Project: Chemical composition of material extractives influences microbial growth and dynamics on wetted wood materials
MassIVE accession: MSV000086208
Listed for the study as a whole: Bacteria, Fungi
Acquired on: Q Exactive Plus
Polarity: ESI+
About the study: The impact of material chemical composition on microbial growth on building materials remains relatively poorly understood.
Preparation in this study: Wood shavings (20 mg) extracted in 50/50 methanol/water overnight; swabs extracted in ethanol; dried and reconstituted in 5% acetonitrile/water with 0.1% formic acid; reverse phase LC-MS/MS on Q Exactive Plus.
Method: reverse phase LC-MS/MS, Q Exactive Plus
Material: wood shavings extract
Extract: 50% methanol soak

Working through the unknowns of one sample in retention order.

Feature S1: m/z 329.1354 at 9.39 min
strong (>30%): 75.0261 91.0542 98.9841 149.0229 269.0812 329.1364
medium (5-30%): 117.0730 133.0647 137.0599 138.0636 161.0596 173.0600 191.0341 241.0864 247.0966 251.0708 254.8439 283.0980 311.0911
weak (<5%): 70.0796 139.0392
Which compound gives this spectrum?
Best ion formula, uncertain: C17H22NaO5+. Another ion of the same compound would help confirm this. (p = 0.78).
Peak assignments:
- 91.0542 C7H7+
- 133.0647 C9H9O+ loss of C8H13NaO4
- 137.0599 C8H9O2+ loss of C9H13NaO3
- 139.0392 C7H7O3+ loss of C10H15NaO2
- 149.0229 C8H5O3+ loss of C9H17NaO2
- 161.0596 C10H9O2+ loss of C7H13NaO3
- 173.0600 C11H9O2+ loss of C6H13NaO3
- 191.0341 C10H7O4+ loss of C7H15NaO
- 241.0864 C15H13O3+ loss of C2H9NaO2
- 269.0812 C14H14NaO4+ loss of C3H8O
- 329.1364 C17H22NaO5+ (precursor)

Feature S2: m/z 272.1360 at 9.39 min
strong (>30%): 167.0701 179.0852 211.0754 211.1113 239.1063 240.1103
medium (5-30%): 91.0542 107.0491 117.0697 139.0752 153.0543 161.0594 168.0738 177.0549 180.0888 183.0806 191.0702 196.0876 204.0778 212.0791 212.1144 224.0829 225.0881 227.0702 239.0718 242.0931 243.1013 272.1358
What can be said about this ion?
Best ion formula, uncertain: C17H19O3+. What was isolated is the M+1 isotope of that ion. (p = 0.84)

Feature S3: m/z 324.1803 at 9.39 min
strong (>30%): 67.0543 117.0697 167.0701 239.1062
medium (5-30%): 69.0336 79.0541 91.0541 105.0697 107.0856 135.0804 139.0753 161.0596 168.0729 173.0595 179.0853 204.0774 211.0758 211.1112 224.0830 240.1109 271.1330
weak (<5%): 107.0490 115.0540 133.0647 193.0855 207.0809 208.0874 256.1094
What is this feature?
Best ion formula, uncertain: C17H26NO5+. (p = 0.59).
Peak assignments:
- 67.0543 C5H7+
- 69.0336 C4H5O+
- 79.0541 C6H7+
- 91.0541 C7H7+
- 105.0697 C8H9+
- 107.0490 C7H7O+
- 107.0856 C8H11+
- 115.0540 C9H7+
- 117.0697 C9H9+
- 133.0647 C9H9O+ loss of C8H17NO4
- 135.0804 C9H11O+ loss of C8H15NO4
- 139.0753 C8H11O2+ loss of C9H15NO3
- 161.0596 C10H9O2+ loss of C7H17NO3
- 167.0701 C9H11O3+ loss of C8H15NO2
- 173.0595 C11H9O2+ loss of C6H17NO3
- 179.0853 C14H11+ loss of C3H15NO5
- 193.0855 C11H13O3+ loss of C6H13NO2
- 207.0809 C15H11O+ loss of C2H15NO4
- 211.0758 C14H11O2+ loss of C3H15NO3
- 211.1112 C15H15O+ loss of C2H11NO4
- 239.1062 C16H15O2+ loss of CH11NO3
- 271.1330 C17H19O3+ loss of 2 H2O + NH3

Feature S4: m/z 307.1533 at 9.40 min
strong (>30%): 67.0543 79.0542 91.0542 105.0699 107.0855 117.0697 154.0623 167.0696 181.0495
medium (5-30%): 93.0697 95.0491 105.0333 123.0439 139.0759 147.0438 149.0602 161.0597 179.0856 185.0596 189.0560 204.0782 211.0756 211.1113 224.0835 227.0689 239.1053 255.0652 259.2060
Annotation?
Best ion formula, uncertain: C17H23O5+. (p = 0.80).
Peak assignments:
- 67.0543 C5H7+
- 79.0542 C6H7+
- 91.0542 C7H7+
- 93.0697 C7H9+
- 95.0491 C6H7O+
- 105.0333 C7H5O+
- 105.0699 C8H9+
- 107.0855 C8H11+
- 117.0697 C9H9+ loss of C8H14O5
- 123.0439 C7H7O2+ loss of C10H16O3
- 139.0759 C8H11O2+ loss of C9H12O3
- 147.0438 C9H7O2+ loss of C8H16O3
- 149.0602 C9H9O2+ loss of C8H14O3
- 161.0597 C10H9O2+ loss of C7H14O3
- 167.0696 C9H11O3+ loss of C8H12O2
- 179.0856 C14H11+ loss of C3H12O5
- 181.0495 C9H9O4+ loss of C8H14O
- 189.0560 C11H9O3+ loss of C6H14O2
- 211.0756 C14H11O2+ loss of C3H12O3
- 211.1113 C15H15O+ loss of C2H8O4
- 227.0689 C14H11O3+ loss of C3H12O2
- 239.1053 C16H15O2+ loss of CH8O3

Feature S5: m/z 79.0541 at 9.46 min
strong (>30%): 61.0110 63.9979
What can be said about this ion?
Best ion formula, uncertain: C6H7+. May be an in-source fragment.

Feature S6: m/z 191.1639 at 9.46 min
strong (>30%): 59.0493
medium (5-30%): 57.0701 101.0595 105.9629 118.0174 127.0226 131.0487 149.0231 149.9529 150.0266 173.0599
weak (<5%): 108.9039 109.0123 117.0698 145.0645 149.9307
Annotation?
Ion C10H23O3+, likely [M+H]+ of C10H22O3; structure open. Class: Organooxygen compounds. (p = 0.90).
Peak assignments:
- 57.0701 C4H9+ loss of C6H14O3
- 59.0493 C3H7O+ loss of C7H16O2
- 101.0595 C5H9O2+ loss of C5H14O
Chance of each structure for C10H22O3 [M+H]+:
- 1-(1-butoxypropan-2-yloxy)propan-2-ol, CCCCOCC(C)OCC(C)O, p=20%
- 2-(2-butoxypropoxy)propan-1-ol, CCCCOC(C)COC(C)CO, p=4%
- something else, p=76%

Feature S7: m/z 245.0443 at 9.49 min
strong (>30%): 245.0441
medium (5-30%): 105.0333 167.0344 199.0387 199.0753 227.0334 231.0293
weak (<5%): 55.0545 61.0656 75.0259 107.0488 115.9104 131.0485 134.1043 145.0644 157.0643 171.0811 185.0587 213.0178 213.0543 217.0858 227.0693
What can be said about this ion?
Best ion formula, uncertain: C13H9O5+. (p = 0.84).
Peak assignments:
- 105.0333 C7H5O+ loss of C6H4O4
- 131.0485 C9H7O+ loss of C4H2O4
- 145.0644 C10H9O+ loss of C3O4
- 157.0643 C11H9O+ loss of C2O4
- 199.0387 C12H7O3+ loss of CH2O2
- 227.0334 C13H7O4+ loss of H2O
- 231.0293 C12H7O5+ loss of CH2
- 245.0441 C13H9O5+ (precursor)

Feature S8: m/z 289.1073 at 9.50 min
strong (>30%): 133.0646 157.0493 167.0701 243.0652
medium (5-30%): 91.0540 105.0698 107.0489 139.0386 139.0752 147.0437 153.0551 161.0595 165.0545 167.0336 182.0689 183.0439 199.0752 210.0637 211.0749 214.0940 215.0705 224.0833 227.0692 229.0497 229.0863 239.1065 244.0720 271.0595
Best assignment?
Best ion formula, uncertain: C16H17O5+. (p = 0.78).
Peak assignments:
- 91.0540 C7H7+ loss of C9H10O5
- 105.0698 C8H9+ loss of C8H8O5
- 107.0489 C7H7O+ loss of C9H10O4
- 133.0646 C9H9O+ loss of C7H8O4
- 139.0386 C7H7O3+ loss of C9H10O2
- 139.0752 C8H11O2+ loss of C8H6O3
- 147.0437 C9H7O2+ loss of C7H10O3
- 153.0551 C8H9O3+ loss of C8H8O2
- 157.0493 C7H9O4+ loss of C9H8O
- 161.0595 C10H9O2+ loss of C6H8O3
- 165.0545 C9H9O3+ loss of C7H8O2
- 167.0336 C8H7O4+ loss of C8H10O
- 167.0701 C9H11O3+ loss of C7H6O2
- 183.0439 C12H7O2+ loss of C4H10O3
- 199.0752 C13H11O2+ loss of C3H6O3
- 211.0749 C14H11O2+ loss of C2H6O3
- 215.0705 C13H11O3+ loss of C3H6O2
- 227.0692 C14H11O3+ loss of C2H6O2
- 229.0497 C13H9O4+ loss of C3H8O
- 229.0863 C14H13O3+ loss of C2H4O2
- 243.0652 C14H11O4+ loss of C2H6O

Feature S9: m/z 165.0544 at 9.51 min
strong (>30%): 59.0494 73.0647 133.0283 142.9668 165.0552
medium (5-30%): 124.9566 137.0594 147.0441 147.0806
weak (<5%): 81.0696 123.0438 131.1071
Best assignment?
Best ion formula, uncertain: C9H9O3+.

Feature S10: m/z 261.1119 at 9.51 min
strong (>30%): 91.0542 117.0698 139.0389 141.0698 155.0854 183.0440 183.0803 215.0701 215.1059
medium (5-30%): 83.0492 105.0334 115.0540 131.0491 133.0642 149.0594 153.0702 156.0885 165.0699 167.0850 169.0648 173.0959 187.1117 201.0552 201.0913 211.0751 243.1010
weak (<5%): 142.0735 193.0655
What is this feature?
Ion C15H17O4+, likely [M+H]+ of C15H16O4; structure open. (p = 0.87).
Peak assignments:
- 83.0492 C5H7O+ loss of C10H10O3
- 91.0542 C7H7+ loss of C8H10O4
- 105.0334 C7H5O+ loss of C8H12O3
- 115.0540 C9H7+ loss of C6H10O4
- 117.0698 C9H9+ loss of C6H8O4
- 131.0491 C9H7O+ loss of C6H10O3
- 133.0642 C9H9O+ loss of C6H8O3
- 139.0389 C7H7O3+ loss of C8H10O
- 141.0698 C11H9+ loss of C4H8O4
- 149.0594 C9H9O2+ loss of C6H8O2
- 153.0702 C12H9+ loss of C3H8O4
- 155.0854 C12H11+ loss of C3H6O4
- 165.0699 C13H9+ loss of C2H8O4
- 167.0850 C13H11+ loss of C2H6O4
- 169.0648 C12H9O+ loss of C3H8O3
- 173.0959 C12H13O+ loss of C3H4O3
- 183.0440 C12H7O2+ loss of C3H10O2
- 183.0803 C13H11O+ loss of C2H6O3
- 187.1117 C13H15O+ loss of C2H2O3
- 193.0655 C14H9O+ loss of CH8O3
- 201.0552 C12H9O3+ loss of C3H8O
- 201.0913 C13H13O2+ loss of C2H4O2
- 211.0751 C14H11O2+ loss of CH6O2
- 215.0701 C13H11O3+ loss of C2H6O
- 215.1059 C14H15O2+ loss of CH2O2
- 243.1010 C15H15O3+ loss of H2O

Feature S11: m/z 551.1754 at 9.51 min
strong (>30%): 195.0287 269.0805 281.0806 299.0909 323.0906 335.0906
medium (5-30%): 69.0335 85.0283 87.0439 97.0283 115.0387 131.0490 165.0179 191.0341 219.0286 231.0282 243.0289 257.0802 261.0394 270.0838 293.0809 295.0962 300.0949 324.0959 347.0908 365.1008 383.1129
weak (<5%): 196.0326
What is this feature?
Ion C26H31O13+, likely [M+H]+ of C26H30O13; structure open. (p = 0.70).
Peak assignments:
- 69.0335 C4H5O+
- 85.0283 C4H5O2+
- 87.0439 C4H7O2+
- 97.0283 C5H5O2+
- 115.0387 C5H7O3+
- 131.0490 C9H7O+
- 165.0179 C8H5O4+
- 191.0341 C10H7O4+
- 195.0287 C9H7O5+
- 219.0286 C11H7O5+
- 231.0282 C12H7O5+
- 243.0289 C13H7O5+
- 257.0802 C15H13O4+
- 261.0394 C13H9O6+
- 269.0805 C16H13O4+
- 281.0806 C17H13O4+
- 293.0809 C18H13O4+
- 295.0962 C18H15O4+
- 299.0909 C17H15O5+
- 323.0906 C19H15O5+
- 383.1129 C21H19O7+ loss of C5H12O6

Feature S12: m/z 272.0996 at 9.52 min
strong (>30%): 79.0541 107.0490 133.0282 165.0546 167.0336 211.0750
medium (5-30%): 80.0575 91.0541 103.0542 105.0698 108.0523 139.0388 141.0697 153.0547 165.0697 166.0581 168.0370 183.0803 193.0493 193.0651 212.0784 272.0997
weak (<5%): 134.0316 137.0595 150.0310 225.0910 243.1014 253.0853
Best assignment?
Reads as calcium adduct ion (CaC14H18NO2+). (p = 0.51)

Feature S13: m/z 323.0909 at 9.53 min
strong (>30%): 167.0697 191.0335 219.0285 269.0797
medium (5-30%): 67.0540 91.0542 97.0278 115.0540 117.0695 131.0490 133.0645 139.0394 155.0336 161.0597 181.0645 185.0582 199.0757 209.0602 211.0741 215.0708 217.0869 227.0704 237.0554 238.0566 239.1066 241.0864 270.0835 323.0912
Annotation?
Ion C17H16NaO5+, likely [M+Na]+ of C17H16O5; structure open. Another ion of the same compound would help confirm this. (p = 0.84).
Peak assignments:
- 67.0540 C5H7+
- 91.0542 C7H7+
- 115.0540 C9H7+
- 117.0695 C9H9+
- 131.0490 C9H7O+ loss of C8H9NaO4
- 133.0645 C9H9O+ loss of C8H7NaO4
- 139.0394 C7H7O3+ loss of C10H9NaO2
- 155.0336 C7H7O4+ loss of C10H9NaO
- 161.0597 C10H9O2+ loss of C7H7NaO3
- 181.0645 C13H9O+ loss of C4H7NaO4
- 199.0757 C13H11O2+ loss of C4H5NaO3
- 209.0602 C14H9O2+ loss of C3H7NaO3
- 215.0708 C13H11O3+ loss of C4H5NaO2
- 217.0869 C13H13O3+ loss of C4H3NaO2
- 227.0704 C14H11O3+ loss of C3H5NaO2
- 237.0554 C15H9O3+ loss of C2H7NaO2
- 241.0864 C15H13O3+ loss of C2H3NaO2
- 323.0912 C17H16NaO5+ (precursor)

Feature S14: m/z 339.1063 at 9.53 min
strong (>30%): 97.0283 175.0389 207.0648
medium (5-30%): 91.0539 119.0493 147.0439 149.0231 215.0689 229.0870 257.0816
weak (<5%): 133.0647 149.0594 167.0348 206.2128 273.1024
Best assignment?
Ion C16H19O8+, likely [M+H]+ of C16H18O8; structure open. (p = 0.75).
Peak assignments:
- 91.0539 C7H7+
- 97.0283 C5H5O2+
- 119.0493 C8H7O+
- 133.0647 C9H9O+
- 147.0439 C9H7O2+ loss of C7H12O6
- 149.0231 C8H5O3+ loss of C8H14O5
- 149.0594 C9H9O2+ loss of C7H10O6
- 167.0348 C8H7O4+ loss of C8H12O4
- 175.0389 C10H7O3+ loss of C6H12O5
- 207.0648 C11H11O4+ loss of C5H8O4
- 215.0689 C13H11O3+ loss of C3H8O5
- 229.0870 C14H13O3+ loss of C2H6O5
- 257.0816 C15H13O4+ loss of CH6O4
Chance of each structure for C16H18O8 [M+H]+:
- COc1cc(C=CC(=O)OCC2OC(=O)CC2O)cc(OC)c1O (in silico), p=11%
- something else, p=89%

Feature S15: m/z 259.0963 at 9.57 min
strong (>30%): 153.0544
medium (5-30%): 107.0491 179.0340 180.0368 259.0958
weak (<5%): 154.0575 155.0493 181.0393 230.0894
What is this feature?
Ion C15H15O4+, likely [M+H]+ of C15H14O4; structure open. (p = 0.74).
Peak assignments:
- 107.0491 C7H7O+ loss of C8H8O3
- 153.0544 C8H9O3+ loss of C7H6O
- 155.0493 C11H7O+ loss of C4H8O3
- 179.0340 C9H7O4+ loss of C6H8
- 259.0958 C15H15O4+ (precursor)
